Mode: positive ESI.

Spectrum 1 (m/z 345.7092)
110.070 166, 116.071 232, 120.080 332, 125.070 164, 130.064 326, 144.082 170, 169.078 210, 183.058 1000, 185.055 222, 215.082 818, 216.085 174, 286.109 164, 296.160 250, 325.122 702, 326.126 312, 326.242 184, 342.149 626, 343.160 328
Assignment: Fragments with one fitting formula: 116.071 C5H10NO2+. No confident formula. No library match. Retention time: 361 s.

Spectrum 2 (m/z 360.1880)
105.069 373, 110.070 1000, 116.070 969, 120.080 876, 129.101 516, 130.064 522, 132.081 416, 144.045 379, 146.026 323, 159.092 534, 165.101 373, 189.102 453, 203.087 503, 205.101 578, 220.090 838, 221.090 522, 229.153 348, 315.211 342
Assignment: Fragments with one fitting formula: 116.070 C5H10NO2+. Tentative formulas, best first: C19H26N3O4+ 0.23. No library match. Retention time: 362 s.

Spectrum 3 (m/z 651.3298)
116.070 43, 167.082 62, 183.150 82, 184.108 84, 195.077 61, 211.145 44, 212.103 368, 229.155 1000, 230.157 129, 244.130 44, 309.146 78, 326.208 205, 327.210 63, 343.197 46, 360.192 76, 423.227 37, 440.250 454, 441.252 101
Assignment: Ion C30H47N6O10+, likely [M+H]+ of C30H46N6O10; structure open. This scan alone may not settle the call. Retention time: 362 s.
Annotated peaks: 212.103 = C9H14N3O3+ | 195.077 = C9H11N2O3+ | 184.108 = C8H14N3O2+ | 183.150 = C10H19N2O+ | 167.082 = C8H11N2O2+ | 116.070 = C5H10NO2+

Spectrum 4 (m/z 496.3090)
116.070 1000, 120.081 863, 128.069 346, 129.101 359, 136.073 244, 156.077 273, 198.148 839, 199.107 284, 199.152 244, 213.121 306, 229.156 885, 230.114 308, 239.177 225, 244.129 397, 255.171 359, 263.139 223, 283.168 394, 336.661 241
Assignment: Fragments with one fitting formula: 116.070 C5H10NO2+. No confident formula. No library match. Retention time: 363 s.

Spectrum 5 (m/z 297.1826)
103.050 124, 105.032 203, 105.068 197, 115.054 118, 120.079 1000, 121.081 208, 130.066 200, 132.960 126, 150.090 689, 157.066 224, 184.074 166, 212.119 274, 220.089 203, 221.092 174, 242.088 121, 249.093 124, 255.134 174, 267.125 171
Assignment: Neutral losses: C3H6 to 255.134. Fragments with one fitting formula: 115.054 C9H7+. No confident formula. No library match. Retention time: 364 s.

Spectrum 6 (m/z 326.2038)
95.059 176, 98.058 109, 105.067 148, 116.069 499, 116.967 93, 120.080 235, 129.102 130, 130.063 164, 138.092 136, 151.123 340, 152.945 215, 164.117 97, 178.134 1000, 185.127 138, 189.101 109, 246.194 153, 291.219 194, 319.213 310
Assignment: Best ion formula, uncertain: C16H28N3O4+. This scan alone may not settle the call. Retention time: 368 s.
Annotated peaks: 246.194 = C15H24N3+ (CH4O4 lost) | 185.127 = C9H17N2O2+ | 164.117 = C9H14N3+ | 151.123 = C9H15N2+ | 138.092 = C8H12NO+ | 130.063 = C9H8N+ | 129.102 = C6H13N2O+ | 116.069 = C5H10NO2+ | 98.058 = C5H8NO+ | 95.059 = C5H7N2+

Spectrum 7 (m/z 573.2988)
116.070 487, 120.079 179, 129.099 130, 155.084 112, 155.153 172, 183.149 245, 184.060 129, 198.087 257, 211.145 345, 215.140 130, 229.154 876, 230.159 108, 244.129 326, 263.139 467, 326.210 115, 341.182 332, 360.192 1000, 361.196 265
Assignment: Best ion formula, uncertain: C28H46KN4O6+. Another ion of the same compound would help confirm this. Retention time: 368 s.
Annotated peaks: 229.154 = C11H21N2O3+ | 184.060 = C8H10NO4+ | 183.149 = C10H19N2O+ | 155.153 = C9H19N2+ | 155.084 = C12H11+ | 116.070 = C5H10NO2+

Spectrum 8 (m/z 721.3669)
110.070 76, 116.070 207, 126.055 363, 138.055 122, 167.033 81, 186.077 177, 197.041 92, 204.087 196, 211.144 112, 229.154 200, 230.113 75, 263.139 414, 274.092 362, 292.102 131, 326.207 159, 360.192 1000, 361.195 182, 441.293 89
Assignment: Fragments with one fitting formula: 116.070 C5H10NO2+. No confident formula. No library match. Retention time: 369 s.

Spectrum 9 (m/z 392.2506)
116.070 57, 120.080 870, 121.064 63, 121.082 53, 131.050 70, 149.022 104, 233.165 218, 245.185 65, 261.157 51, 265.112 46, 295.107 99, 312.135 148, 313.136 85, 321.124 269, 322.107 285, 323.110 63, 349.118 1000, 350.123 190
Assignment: Best ion formula, uncertain: C21H34N3O4+. This scan alone may not settle the call. Some main peaks are unassigned, so the spectrum may be mixed. Retention time: 372 s.

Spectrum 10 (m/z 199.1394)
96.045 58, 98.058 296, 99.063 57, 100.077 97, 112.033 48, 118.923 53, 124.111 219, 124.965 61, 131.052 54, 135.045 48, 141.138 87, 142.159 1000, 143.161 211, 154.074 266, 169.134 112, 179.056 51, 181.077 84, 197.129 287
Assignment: No confident formula. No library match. Retention time: 372 s.

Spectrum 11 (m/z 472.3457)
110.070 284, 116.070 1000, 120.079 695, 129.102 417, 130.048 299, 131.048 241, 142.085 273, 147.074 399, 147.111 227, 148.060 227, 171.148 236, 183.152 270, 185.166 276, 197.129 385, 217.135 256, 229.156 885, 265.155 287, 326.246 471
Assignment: Fragments with one fitting formula: 147.074 C5H11N2O3+, 116.070 C5H10NO2+. No confident formula. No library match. Retention time: 373 s.

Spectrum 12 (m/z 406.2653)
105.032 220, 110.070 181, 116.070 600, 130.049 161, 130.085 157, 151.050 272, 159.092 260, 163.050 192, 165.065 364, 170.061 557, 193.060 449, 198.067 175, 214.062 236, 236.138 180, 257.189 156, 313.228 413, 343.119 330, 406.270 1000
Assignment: Fragments with one fitting formula: 116.070 C5H10NO2+. No confident formula. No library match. Retention time: 374 s.

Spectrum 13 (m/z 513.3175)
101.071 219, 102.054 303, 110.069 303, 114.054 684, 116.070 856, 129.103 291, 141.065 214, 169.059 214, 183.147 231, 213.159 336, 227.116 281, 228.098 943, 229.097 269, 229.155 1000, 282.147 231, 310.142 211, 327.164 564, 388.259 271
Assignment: Fragments with one fitting formula: 116.070 C5H10NO2+, 102.054 C4H8NO2+, 101.071 C4H9N2O+. No confident formula. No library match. Retention time: 377 s.

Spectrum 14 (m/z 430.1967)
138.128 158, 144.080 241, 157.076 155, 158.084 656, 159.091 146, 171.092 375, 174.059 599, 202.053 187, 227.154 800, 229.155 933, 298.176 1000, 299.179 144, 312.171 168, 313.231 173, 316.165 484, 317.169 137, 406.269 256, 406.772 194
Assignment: Fragments with one fitting formula: 138.128 C9H16N+. Tentative formulas, best first: C20H33NO7P+ 0.16. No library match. Retention time: 377 s.

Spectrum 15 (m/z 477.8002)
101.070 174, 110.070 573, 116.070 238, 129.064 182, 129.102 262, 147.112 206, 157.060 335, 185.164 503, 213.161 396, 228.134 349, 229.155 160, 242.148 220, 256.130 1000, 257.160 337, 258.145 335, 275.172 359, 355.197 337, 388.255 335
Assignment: Fragments with one fitting formula: 116.070 C5H10NO2+, 101.070 C4H9N2O+. No confident formula. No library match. Retention time: 378 s.

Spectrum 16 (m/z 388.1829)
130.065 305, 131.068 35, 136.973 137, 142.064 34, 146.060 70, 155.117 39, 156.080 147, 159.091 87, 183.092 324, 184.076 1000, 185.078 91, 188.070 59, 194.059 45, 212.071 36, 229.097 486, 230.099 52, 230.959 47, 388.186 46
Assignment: Tentative formulas, best first: C20H26N3O5+ 0.33. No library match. Retention time: 380 s.

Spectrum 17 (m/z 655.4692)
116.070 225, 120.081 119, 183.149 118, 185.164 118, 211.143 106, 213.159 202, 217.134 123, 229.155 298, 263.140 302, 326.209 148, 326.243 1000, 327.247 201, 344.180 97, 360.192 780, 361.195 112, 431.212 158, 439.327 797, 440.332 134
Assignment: Ion C33H63N6O7+, likely [M+H]+ of C33H62N6O7; structure open. Retention time: 380 s.
Annotated peaks: 439.327 = C23H43N4O4+ | 217.134 = C13H17N2O+ | 213.159 = C11H21N2O2+ | 211.143 = C11H19N2O2+ | 185.164 = C10H21N2O+ | 183.149 = C10H19N2O+ | 116.070 = C5H10NO2+

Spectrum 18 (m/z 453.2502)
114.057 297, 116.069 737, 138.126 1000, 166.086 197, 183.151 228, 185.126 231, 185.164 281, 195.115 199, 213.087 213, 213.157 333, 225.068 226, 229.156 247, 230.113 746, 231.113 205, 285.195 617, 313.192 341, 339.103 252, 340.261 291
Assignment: Fragments with one fitting formula: 116.069 C5H10NO2+. No confident formula. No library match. Retention time: 382 s.

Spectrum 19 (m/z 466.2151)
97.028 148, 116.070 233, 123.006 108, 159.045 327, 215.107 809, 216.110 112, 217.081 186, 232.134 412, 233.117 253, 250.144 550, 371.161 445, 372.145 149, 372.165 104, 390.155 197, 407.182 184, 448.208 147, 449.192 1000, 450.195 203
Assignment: Tentatively CC(=O)NC1CC(=O)OC1C(O)C(=O)NC(CC(C)C)C1Cc2cccc(O)c2C(=O)O1 or a related isomer (C22H28N2O8, [M+NH4]+). Retention time: 384 s.
Annotated peaks: 449.192 = C22H29N2O8+ (NH3 lost) | 448.208 = C22H30N3O7+ (H2O lost) | 407.182 = C20H27N2O7+ (C2H5NO lost) | 390.155 = C20H24NO7+ (C2H8N2O lost) | 372.145 = C20H22NO6+ (C2H10N2O2 lost) | 371.161 = C20H23N2O5+ (C2H9NO3 lost) | 250.144 = C14H20NO3+ | 233.117 = C14H17O3+ | 232.134 = C14H18NO2+ | 217.081 = C8H13N2O5+ | 215.107 = C14H15O2+ | 159.045 = C10H7O2+ | 116.070 = C5H10NO2+ | 97.028 = C5H5O2+
Possible structures (probability): CC(=O)NC1CC(=O)OC1C(O)C(=O)NC(CC(C)C)C1Cc2cccc(O)c2C(=O)O1 as [M+NH4]+ 0.38 | CC(=O)NC(CC(N)=O)C(O)C(O)C(=O)NC(CC(C)C)C1Cc2cccc(O)c2C(=O)O1 as [M+H]+ 0.14 | not listed 0.48

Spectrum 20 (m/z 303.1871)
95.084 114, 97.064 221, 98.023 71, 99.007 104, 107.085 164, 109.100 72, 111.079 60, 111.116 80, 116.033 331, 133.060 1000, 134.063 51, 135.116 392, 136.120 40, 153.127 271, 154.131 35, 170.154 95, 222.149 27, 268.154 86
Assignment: Ion C14H27N2O5+, likely [M+H]+ of C14H26N2O5; structure open. This scan alone may not settle the call. Retention time: 386 s.
Annotated peaks: 268.154 = C14H22NO4+ (H2O + NH3 lost) | 170.154 = C10H20NO+ | 153.127 = C10H17O+ | 135.116 = C10H15+ | 133.060 = C4H9N2O3+ | 116.033 = C4H6NO3+ | 111.116 = C8H15+ | 111.079 = C7H11O+ | 109.100 = C8H13+ | 107.085 = C8H11+ | 99.007 = C4H3O3+ | 98.023 = C4H4NO2+ | 97.064 = C6H9O+ | 95.084 = C7H11+

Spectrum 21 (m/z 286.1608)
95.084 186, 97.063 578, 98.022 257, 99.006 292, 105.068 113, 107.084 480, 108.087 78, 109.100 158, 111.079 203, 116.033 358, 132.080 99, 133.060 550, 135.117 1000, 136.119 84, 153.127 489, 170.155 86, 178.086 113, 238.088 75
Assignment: Fragments with one fitting formula: 135.117 C10H15+. No confident formula. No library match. Retention time: 387 s.

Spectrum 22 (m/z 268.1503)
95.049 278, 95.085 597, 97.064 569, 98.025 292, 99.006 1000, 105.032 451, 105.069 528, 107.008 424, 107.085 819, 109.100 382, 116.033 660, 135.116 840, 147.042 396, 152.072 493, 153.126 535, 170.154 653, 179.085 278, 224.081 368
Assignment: Fragments with one fitting formula: 116.033 C4H6NO3+. Tentative formulas, best first: C14H22NO4+ 0.35. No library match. Retention time: 388 s.

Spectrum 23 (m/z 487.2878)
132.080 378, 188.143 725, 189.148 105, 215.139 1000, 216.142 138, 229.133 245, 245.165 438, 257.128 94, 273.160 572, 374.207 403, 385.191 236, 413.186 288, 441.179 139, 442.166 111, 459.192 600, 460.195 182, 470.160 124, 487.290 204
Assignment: Ion C26H39N4O5+, likely [M+H]+ of C26H38N4O5; structure open. This scan alone may not settle the call. Retention time: 389 s.
Annotated peaks: 487.290 = C26H39N4O5+ precursor | 273.160 = C16H21N2O2+ | 245.165 = C15H21N2O+ | 229.133 = C14H17N2O+ | 215.139 = C10H19N2O3+ | 188.143 = C13H18N+ | 132.080 = C9H10N+

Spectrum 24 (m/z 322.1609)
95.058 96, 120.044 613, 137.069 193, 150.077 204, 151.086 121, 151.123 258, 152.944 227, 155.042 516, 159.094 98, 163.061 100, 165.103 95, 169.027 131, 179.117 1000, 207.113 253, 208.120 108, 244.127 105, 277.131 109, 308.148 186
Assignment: Fragments with one fitting formula: 151.123 C9H15N2+. No confident formula. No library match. Retention time: 390 s.

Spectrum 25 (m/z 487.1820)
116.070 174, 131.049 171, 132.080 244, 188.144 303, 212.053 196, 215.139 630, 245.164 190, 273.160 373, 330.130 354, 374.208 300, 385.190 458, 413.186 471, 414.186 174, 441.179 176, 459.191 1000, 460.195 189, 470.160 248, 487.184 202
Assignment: Neutral losses: NH3 to 470.160, CO to 459.191, CH2O2 to 441.179, C2H2O3 to 413.186. Fragments with one fitting formula: 116.070 C5H10NO2+. No confident formula. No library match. Retention time: 392 s.

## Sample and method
Species: Photorhabdus or Xenorhabdus
MS platform: impact
Preparation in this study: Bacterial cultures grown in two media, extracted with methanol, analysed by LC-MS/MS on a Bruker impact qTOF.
Material: bacterial culture extract
Method: Bruker impact qTOF LC-MS/MS
Extract: methanol
Project: PhotoXeno Thai screen
Repository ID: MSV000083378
